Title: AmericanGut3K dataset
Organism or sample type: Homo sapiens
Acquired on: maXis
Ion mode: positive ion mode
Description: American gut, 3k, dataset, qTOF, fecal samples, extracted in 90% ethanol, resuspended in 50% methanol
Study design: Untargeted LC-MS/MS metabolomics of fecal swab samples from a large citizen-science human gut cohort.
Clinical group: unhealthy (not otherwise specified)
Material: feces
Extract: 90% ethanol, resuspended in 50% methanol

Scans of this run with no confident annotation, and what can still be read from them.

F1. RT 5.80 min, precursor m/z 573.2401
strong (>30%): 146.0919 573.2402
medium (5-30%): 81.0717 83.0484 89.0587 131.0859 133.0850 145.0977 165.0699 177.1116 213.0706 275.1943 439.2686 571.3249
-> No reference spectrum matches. No confident formula. By mass alone: 131.0859 C10H11+, 89.0587 C4H9O2+. Commonly read as 89.0587 (polyethylene glycol unit), though other structures fit.

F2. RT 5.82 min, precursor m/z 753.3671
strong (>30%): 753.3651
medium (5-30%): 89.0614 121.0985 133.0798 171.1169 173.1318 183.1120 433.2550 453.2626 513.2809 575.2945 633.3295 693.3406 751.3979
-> Ion formula probably C36H58NaO15+.

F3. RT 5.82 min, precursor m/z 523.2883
strong (>30%): 203.1782 [C15H23+] 345.2074 405.2202 463.2670 465.2424 [C23H38NaO8+ (C3H6O lost)] 523.2880 [C26H44NaO9+ (precursor)]
medium (5-30%): 121.1006 [C9H13+] 133.1003 [C10H13+] 147.1157 [C11H15+] 263.1993 [C17H27O2+] 383.2431 [C21H35O6+ (C5H9NaO3 lost)] 403.2454 443.2672 521.2697
-> Ion C26H44NaO9+, likely [M+Na]+ of C26H44O9; structure open. (p = 0.84)

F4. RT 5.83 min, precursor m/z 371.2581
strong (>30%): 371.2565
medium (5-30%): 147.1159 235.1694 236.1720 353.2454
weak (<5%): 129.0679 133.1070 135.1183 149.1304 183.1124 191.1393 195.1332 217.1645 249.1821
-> Ion formula C24H35O3+; adduct and structure open.

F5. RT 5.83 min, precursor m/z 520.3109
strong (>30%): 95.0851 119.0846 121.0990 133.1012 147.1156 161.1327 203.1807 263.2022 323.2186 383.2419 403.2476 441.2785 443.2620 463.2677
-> Ion formula C25H46NO10+; adduct and structure open. A better scan would help confirm this.

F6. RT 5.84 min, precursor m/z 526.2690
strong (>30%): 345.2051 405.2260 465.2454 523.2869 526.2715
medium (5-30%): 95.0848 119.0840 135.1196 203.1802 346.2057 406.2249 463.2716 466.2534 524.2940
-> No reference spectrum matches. No confident formula. By mass alone: 95.0848 C7H11+.

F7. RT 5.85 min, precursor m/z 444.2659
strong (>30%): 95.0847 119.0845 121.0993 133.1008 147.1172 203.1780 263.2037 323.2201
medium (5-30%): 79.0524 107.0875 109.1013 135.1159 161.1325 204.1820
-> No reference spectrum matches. No confident formula. By mass alone: 161.1325 C12H17+, 147.1172 C11H15+, 135.1159 C10H15+, 133.1008 C10H13+, 119.0845 C9H11+, 109.1013 C8H13+, 95.0847 C7H11+.

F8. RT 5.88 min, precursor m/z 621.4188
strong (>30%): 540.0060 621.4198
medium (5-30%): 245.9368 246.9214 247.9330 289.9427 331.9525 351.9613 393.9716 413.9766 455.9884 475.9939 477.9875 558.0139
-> Ion formula probably C30H62NaO11+. This ion alone may not settle the call. Some main peaks are unassigned, so the spectrum may be mixed.

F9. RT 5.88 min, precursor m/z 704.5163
strong (>30%): 89.0588 [C4H9O2+] 704.5121 [C34H74NO13+ (precursor)]
medium (5-30%): 87.0420 133.0858 [C6H13O3+] 177.1105 [C8H17O4+] 313.2359 [C18H33O4+] 687.4962 688.4898
weak (<5%): 117.0908 [C6H13O2+] 141.1613 159.1150 203.1391 643.4476 661.4603
-> Ion formula probably C34H74NO13+. (p = 0.65).
Chance of each structure for C34H70O13 [M+NH4]+: 17% CCCCCCCCCCOCCOCCOCCOCCOCCOCCOCCOCCOCCOCCOCCOCCO | 83% something else

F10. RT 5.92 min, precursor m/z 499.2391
strong (>30%): 338.1558 [C21H21FNO2+ (C10H11NO lost)] 380.2024 [C24H27FNO2+ (C7H5NO lost)] 406.1800 499.2397 [C31H32FN2O3+ (precursor)]
medium (5-30%): 237.0950 238.1023 [C16H13FN+] 250.1012 [C17H13FN+] 292.1490 [C20H19FN+] 306.1285 320.1453 [C21H19FNO+ (C10H13NO2 lost)] 339.1602 381.2059 407.1835
weak (<5%): 276.1152
-> [M+H]+ of C31H31FN2O3, probably CC(C)c1c(C(=O)Nc2ccccc2)c(-c2ccccc2)c(-c2ccc(F)cc2)n1CCCCC(=O)O. Likely class: Pyrroles. (p = 0.73).
Chance of each structure for C31H31FN2O3 [M+H]+: 73% CC(C)c1c(C(=O)Nc2ccccc2)c(-c2ccccc2)c(-c2ccc(F)cc2)n1CCCCC(=O)O | 27% something else

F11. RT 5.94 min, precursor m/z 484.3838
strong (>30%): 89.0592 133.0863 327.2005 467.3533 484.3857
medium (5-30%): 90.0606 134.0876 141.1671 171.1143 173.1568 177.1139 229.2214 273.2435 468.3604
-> Ion formula probably C24H54NO8+. A better scan would help confirm this.

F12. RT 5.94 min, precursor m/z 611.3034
strong (>30%): 611.3052 [C29H48NaO12+ (precursor)]
medium (5-30%): 431.2425 491.2604 551.2821 [C27H44NaO10+ (C2H4O2 lost)] 609.3242
weak (<5%): 89.0580 145.1017 [C11H13+] 229.1940 [C17H25+] 371.2157 429.2611 489.2766 492.2671 [C25H41NaO8+•] 549.3029 [C28H46NaO9+ (CH2O3 lost)] 552.2834
-> Ion formula probably C29H48NaO12+. A better scan would help confirm this. (p = 0.81)

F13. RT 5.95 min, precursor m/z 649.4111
strong (>30%): 649.4137 [C31H62NaO12+ (precursor)]
medium (5-30%): 85.0278 [C4H5O2+] 133.0870 135.1159 [C10H15+] 147.0655 [C6H11O4+] 153.1272 [C10H17O+] 171.1386 [C10H19O2+] 189.1456 293.1237 [C12H21O8+] 341.2691 [C20H37O4+] 359.2794 [C20H39O5+] 529.3047 646.4150 647.4307
-> Ion C31H62NaO12+, likely [M+Na]+ of C31H62O12; structure open. This ion alone may not settle the call. (p = 0.82)

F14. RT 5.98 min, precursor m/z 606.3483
strong (>30%): 119.0842 [C9H11+] 229.1950 [C17H25+] 349.2357 [C21H33O4+] 469.2814 [C28H39NO5+•] 529.3003 [C27H45O10+ (C2H7NO2 lost)] 530.3061 549.3024 551.2850 603.4114 604.4136
medium (5-30%): 173.1322 [C13H17+] 409.2552 [C23H37O6+ (C6H15NO6 lost)] 527.3159 606.3499 [C29H52NO12+ (precursor)]
-> Ion formula C29H52NO12+; adduct and structure open. A better scan would help confirm this. (p = 0.94)

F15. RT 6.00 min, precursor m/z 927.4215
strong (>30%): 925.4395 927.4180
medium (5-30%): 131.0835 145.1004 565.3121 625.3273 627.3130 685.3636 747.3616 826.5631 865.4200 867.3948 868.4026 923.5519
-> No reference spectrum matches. No confident formula. Precursor loses C2H4O2 to 867.3948. By mass alone: 145.1004 C11H13+.
